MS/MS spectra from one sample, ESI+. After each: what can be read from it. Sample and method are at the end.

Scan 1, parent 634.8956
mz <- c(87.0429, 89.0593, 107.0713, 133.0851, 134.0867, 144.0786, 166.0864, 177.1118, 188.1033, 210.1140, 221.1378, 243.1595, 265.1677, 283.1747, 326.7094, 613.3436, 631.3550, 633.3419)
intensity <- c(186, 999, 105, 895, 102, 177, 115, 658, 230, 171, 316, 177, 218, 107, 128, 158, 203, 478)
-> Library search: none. No confident formula. Small ions: 89.0593 C4H9O2+, 87.0429 C4H7O2+. Commonly read as 89.0593 (polyethylene glycol unit), though other structures fit. Retention 3.9 min.

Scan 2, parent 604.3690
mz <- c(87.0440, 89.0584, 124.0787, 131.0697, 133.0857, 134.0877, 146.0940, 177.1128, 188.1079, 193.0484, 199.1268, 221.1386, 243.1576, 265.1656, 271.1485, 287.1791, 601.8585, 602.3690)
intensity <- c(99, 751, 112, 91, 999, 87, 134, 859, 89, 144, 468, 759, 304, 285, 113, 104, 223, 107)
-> Tentative composition C30H54NO11+. This scan alone may not settle the call. Retention 3.8 min.
Peak assignments: m/z 287.1791 C22H23+; m/z 271.1485 C21H19+; m/z 265.1656 C12H25O6+; m/z 243.1576 C13H23O4+; m/z 221.1386 C10H21O5+; m/z 193.0484 C10H9O4+; m/z 133.0857 C6H13O3+; m/z 131.0697 C6H11O3+; m/z 87.0440 C4H7O2+

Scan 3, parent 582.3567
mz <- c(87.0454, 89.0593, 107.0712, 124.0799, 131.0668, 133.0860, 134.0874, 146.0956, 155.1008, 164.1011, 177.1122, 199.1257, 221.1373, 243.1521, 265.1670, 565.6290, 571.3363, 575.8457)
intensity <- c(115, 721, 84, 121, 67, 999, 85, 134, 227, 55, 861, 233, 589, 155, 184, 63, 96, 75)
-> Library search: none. No confident formula. Small ions: 146.0956 C10H12N+, 133.0860 C6H13O3+, 89.0593 C4H9O2+. Commonly read as 133.0860 (polyethylene glycol unit), 89.0593 (polyethylene glycol unit), though other structures fit. Retention 3.8 min.

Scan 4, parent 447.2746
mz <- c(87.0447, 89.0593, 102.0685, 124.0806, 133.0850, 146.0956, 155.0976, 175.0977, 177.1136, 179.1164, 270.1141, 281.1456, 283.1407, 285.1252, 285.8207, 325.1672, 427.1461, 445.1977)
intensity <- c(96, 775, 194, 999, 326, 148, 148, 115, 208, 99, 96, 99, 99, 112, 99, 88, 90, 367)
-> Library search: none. No confident formula. Small ions: 146.0956 C10H12N+, 89.0593 C4H9O2+, 87.0447 C4H7O2+. Commonly read as 89.0593 (polyethylene glycol unit), though other structures fit. Retention 3.9 min.

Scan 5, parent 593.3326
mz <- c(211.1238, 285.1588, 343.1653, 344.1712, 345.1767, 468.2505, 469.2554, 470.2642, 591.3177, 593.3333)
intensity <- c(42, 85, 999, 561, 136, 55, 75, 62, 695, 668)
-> C33H45N4O6+; most likely C33H44N4O6 as [M+H]+. No structure assigned. Likely class: Tetrapyrroles and derivatives. Retention 4.0 min.
Peak assignments: m/z 593.3333 C33H45N4O6+ precursor; m/z 470.2642 C26H36N3O5+; m/z 469.2554 C28H37O6+; m/z 344.1712 C19H24N2O4+•; m/z 343.1653 C19H23N2O4+; m/z 285.1588 C17H21N2O2+; m/z 211.1238 C14H15N2+
Ranked candidates for C33H44N4O6 [M+H]+: CCC1=C(C)C(=O)NC1CC1=NC(=Cc2[nH]c(CC3NC(=O)C(CC)C3C)c(C)c2CCC(=O)O)C(CCC(=O)O)=C1C (in silico), p=0.12; CCC=C(C)C(Cc1[nH]c(C=C2N=C(CC3NC(=O)C(C)=C3CC)C(C)=C2CCC(=O)O)c(CCC(=O)O)c1C)NC=O, p=0.04; none of these, p=0.84

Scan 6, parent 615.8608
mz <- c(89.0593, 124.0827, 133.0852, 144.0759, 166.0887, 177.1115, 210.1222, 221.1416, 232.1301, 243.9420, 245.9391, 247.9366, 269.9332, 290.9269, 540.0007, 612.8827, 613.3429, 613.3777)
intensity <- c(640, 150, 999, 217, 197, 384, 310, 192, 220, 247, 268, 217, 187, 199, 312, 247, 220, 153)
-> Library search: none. No confident formula. Small ions: 144.0759 C5H10N3O2+, 89.0593 C4H9O2+. Commonly read as 89.0593 (polyethylene glycol unit), though other structures fit. Retention 3.8 min.

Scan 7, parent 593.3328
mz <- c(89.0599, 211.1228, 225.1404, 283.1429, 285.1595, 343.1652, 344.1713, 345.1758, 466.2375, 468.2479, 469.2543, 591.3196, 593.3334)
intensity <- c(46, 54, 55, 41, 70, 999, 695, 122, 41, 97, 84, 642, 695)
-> C33H45N4O6+; most likely C33H44N4O6 as [M+H]+. No structure assigned. Likely class: Tetrapyrroles and derivatives. Retention 3.9 min.
Peak assignments: m/z 593.3334 C33H45N4O6+ precursor; m/z 468.2479 C26H34N3O5+; m/z 466.2375 C31H32NO3+; m/z 344.1713 C19H24N2O4+•; m/z 343.1652 C19H23N2O4+; m/z 285.1595 C17H21N2O2+; m/z 283.1429 C17H19N2O2+; m/z 211.1228 C14H15N2+
Ranked candidates for C33H44N4O6 [M+H]+: CCC1=C(C)C(=O)NC1CC1=NC(=Cc2[nH]c(CC3NC(=O)C(CC)C3C)c(C)c2CCC(=O)O)C(CCC(=O)O)=C1C (in silico), p=0.12; CCC=C(C)C(Cc1[nH]c(C=C2N=C(CC3NC(=O)C(C)=C3CC)C(C)=C2CCC(=O)O)c(CCC(=O)O)c1C)NC=O, p=0.04; none of these, p=0.84

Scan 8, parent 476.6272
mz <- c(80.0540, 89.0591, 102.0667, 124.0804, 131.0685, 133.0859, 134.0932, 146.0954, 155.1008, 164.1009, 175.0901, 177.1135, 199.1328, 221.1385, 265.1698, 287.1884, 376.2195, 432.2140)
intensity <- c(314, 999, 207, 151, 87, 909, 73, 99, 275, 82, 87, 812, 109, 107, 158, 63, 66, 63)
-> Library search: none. No confident formula. Small ions: 146.0954 C10H12N+, 133.0859 C6H13O3+, 89.0591 C4H9O2+. Commonly read as 133.0859 (polyethylene glycol unit), 89.0591 (polyethylene glycol unit), though other structures fit. Retention 4.0 min.

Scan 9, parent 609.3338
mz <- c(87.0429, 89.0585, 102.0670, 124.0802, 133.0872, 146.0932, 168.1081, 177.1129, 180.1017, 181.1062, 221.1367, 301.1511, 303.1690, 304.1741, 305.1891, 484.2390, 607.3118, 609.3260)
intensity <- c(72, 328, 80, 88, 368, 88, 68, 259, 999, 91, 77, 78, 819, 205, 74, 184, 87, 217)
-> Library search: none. No confident formula. Small ions: 89.0585 C4H9O2+, 87.0429 C4H7O2+. Commonly read as 89.0585 (polyethylene glycol unit), though other structures fit. Retention 4.1 min.

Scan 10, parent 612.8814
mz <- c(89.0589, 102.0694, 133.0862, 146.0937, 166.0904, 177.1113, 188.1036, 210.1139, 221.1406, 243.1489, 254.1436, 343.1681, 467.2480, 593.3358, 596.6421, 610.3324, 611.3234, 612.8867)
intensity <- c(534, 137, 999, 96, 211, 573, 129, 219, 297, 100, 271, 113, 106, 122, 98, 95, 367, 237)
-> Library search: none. No confident formula. Small ions: 133.0862 C6H13O3+, 89.0589 C4H9O2+. Commonly read as 133.0862 (polyethylene glycol unit), 89.0589 (polyethylene glycol unit), though other structures fit. Retention 3.8 min.

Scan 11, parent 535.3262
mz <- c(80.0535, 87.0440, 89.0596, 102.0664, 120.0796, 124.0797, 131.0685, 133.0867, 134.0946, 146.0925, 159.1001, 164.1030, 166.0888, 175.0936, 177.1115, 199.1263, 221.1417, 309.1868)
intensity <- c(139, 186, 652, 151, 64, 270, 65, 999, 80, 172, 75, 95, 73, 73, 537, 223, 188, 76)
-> Tentative composition C30H47O8+. This scan alone may not settle the call. Retention 4.1 min.
Peak assignments: m/z 87.0440 C4H7O2+

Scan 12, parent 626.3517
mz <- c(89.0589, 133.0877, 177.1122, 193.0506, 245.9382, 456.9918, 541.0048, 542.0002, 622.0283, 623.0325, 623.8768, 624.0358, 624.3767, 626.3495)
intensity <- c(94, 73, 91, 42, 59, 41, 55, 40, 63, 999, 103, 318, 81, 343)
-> Tentative composition C30H53NNaO11+. This ion alone may not settle the call. Much of the strong signal is not assigned to this ion. Retention 3.8 min.

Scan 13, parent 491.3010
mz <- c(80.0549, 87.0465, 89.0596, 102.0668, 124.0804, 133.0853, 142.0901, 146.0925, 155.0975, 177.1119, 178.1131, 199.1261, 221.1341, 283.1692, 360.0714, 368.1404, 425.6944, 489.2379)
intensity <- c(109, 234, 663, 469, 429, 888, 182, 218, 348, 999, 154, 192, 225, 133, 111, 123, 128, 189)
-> Tentative composition C28H43O7+. This scan alone may not settle the call. Retention 4.0 min.
Peak assignments: m/z 283.1692 C19H23O2+

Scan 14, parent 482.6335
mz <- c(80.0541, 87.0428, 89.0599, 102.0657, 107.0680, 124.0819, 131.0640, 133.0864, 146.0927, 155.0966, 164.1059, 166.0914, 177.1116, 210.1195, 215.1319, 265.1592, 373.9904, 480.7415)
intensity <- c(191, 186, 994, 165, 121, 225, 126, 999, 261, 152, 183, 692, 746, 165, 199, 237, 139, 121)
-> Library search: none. No confident formula. Small ions: 133.0864 C6H13O3+, 102.0657 C3H8N3O+, 89.0599 C4H9O2+. Commonly read as 133.0864 (polyethylene glycol unit), 89.0599 (polyethylene glycol unit), though other structures fit. Retention 4.0 min.

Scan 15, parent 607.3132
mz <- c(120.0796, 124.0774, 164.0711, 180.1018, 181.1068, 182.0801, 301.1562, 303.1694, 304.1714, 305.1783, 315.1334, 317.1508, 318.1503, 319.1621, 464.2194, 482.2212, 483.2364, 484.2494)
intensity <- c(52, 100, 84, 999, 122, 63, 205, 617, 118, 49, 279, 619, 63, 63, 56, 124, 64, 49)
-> C33H43N4O7+; most likely C33H42N4O7 as [M+H]+. No structure assigned. Likely class: Tetrapyrroles and derivatives. Retention 4.1 min.
Peak assignments: m/z 484.2494 C31H34NO4+; m/z 483.2364 C28H35O7+; m/z 482.2212 C30H30N2O4+•; m/z 318.1503 C21H20NO2+; m/z 315.1334 C17H19N2O4+; m/z 303.1694 C17H23N2O3+; m/z 182.0801 C9H12NO3+; m/z 180.1018 C10H14NO2+; m/z 164.0711 C9H10NO2+; m/z 120.0796 C8H10N+

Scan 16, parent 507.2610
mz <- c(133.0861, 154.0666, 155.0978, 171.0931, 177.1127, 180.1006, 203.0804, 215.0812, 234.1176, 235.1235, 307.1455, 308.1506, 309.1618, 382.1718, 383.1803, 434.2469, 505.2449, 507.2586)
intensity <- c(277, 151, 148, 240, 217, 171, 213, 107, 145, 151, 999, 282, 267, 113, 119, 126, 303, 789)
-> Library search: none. No confident formula. Small ions: 133.0861 C6H13O3+. Commonly read as 133.0861 (polyethylene glycol unit), though other structures fit. Retention 4.0 min.

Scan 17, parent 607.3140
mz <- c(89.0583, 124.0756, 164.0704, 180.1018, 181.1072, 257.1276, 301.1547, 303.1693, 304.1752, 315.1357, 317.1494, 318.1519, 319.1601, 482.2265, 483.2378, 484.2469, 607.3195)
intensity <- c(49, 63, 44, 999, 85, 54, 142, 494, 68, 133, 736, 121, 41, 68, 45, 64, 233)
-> C33H43N4O7+; most likely C33H42N4O7 as [M+H]+. No structure assigned. Likely class: Tetrapyrroles and derivatives. Retention 4.1 min.
Peak assignments: m/z 484.2469 C31H34NO4+; m/z 483.2378 C28H35O7+; m/z 482.2265 C26H32N3O6+; m/z 319.1601 C12H23N4O6+; m/z 317.1494 C17H21N2O4+; m/z 303.1693 C17H23N2O3+; m/z 301.1547 C17H21N2O3+; m/z 257.1276 C15H17N2O2+; m/z 180.1018 C10H14NO2+; m/z 164.0704 C9H10NO2+; m/z 124.0756 C7H10NO+

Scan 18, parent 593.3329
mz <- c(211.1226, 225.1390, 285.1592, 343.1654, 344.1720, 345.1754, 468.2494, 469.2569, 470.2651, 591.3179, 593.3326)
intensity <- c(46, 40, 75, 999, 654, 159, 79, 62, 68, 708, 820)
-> C33H45N4O6+; most likely C33H44N4O6 as [M+H]+. No structure assigned. Likely class: Tetrapyrroles and derivatives. Retention 4.0 min.
Peak assignments: m/z 593.3326 C33H45N4O6+ precursor; m/z 469.2569 C28H37O6+; m/z 344.1720 C19H24N2O4+•; m/z 343.1654 C19H23N2O4+; m/z 285.1592 C17H21N2O2+; m/z 225.1390 C15H17N2+; m/z 211.1226 C14H15N2+
Ranked candidates for C33H44N4O6 [M+H]+: CCC1=C(C)C(=O)NC1CC1=NC(=Cc2[nH]c(CC3NC(=O)C(CC)C3C)c(C)c2CCC(=O)O)C(CCC(=O)O)=C1C (in silico), p=0.12; CCC=C(C)C(Cc1[nH]c(C=C2N=C(CC3NC(=O)C(C)=C3CC)C(C)=C2CCC(=O)O)c(CCC(=O)O)c1C)NC=O, p=0.04; none of these, p=0.84

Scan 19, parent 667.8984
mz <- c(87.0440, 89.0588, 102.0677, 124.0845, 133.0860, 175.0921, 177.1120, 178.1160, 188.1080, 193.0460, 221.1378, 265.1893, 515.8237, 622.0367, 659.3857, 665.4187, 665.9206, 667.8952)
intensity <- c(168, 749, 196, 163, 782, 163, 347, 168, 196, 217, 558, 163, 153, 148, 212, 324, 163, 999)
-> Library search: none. No confident formula. Small ions: 133.0860 C6H13O3+, 89.0588 C4H9O2+, 87.0440 C4H7O2+. Commonly read as 133.0860 (polyethylene glycol unit), 89.0588 (polyethylene glycol unit), though other structures fit. Retention 3.9 min.

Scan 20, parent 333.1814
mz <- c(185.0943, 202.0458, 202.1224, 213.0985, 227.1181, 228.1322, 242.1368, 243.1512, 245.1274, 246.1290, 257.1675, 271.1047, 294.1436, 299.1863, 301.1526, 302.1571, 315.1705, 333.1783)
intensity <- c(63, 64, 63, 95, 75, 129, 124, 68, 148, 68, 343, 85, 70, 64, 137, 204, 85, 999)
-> Tentative composition C18H25N2O4+. This scan alone may not settle the call. Retention 4.0 min.

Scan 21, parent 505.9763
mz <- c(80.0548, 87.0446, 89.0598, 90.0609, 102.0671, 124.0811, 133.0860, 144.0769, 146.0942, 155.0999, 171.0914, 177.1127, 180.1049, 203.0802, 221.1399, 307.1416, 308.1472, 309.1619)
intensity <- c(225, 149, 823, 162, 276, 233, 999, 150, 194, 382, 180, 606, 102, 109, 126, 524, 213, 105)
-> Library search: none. No confident formula. Small ions: 171.0914 C11H11N2+, 133.0860 C6H13O3+, 89.0598 C4H9O2+, 87.0446 C4H7O2+. Commonly read as 133.0860 (polyethylene glycol unit), 89.0598 (polyethylene glycol unit), though other structures fit. Retention 4.0 min.

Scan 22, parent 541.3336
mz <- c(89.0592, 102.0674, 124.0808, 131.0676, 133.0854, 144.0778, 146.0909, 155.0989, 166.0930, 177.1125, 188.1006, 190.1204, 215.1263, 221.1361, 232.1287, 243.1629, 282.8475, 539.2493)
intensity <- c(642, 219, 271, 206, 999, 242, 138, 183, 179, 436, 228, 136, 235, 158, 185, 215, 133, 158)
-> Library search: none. No confident formula. Small ions: 89.0592 C4H9O2+. Commonly read as 89.0592 (polyethylene glycol unit), though other structures fit. Retention 4.1 min.

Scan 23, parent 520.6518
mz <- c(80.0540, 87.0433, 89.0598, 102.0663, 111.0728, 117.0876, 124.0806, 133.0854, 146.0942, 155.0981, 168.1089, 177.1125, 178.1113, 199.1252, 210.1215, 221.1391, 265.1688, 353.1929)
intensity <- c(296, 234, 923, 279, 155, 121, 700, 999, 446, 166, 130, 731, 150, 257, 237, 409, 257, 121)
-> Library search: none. No confident formula. Small ions: 89.0598 C4H9O2+, 87.0433 C4H7O2+. Commonly read as 89.0598 (polyethylene glycol unit), though other structures fit. Retention 4.0 min.

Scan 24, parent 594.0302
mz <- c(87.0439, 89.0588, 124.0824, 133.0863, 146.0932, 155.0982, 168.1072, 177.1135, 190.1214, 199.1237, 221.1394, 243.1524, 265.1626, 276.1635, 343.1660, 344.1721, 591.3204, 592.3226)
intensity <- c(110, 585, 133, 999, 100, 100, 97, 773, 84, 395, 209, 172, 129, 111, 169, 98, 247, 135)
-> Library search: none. No confident formula. Small ions: 133.0863 C6H13O3+, 89.0588 C4H9O2+, 87.0439 C4H7O2+. Commonly read as 133.0863 (polyethylene glycol unit), 89.0588 (polyethylene glycol unit), though other structures fit. Retention 4.1 min.

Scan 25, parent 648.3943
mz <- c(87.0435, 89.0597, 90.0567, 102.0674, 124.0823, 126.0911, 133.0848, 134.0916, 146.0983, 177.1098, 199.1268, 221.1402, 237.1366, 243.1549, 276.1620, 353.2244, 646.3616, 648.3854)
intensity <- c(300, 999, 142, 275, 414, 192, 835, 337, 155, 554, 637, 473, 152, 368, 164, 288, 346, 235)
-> Tentative composition C32H58NO12+. This scan alone may not settle the call. Retention 3.9 min.

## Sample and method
Organism: Homo sapiens
MS platform: maXis
Study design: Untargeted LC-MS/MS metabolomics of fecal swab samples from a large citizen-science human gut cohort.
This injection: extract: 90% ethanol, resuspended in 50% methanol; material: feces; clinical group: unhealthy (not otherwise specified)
Study: AmericanGut3K dataset
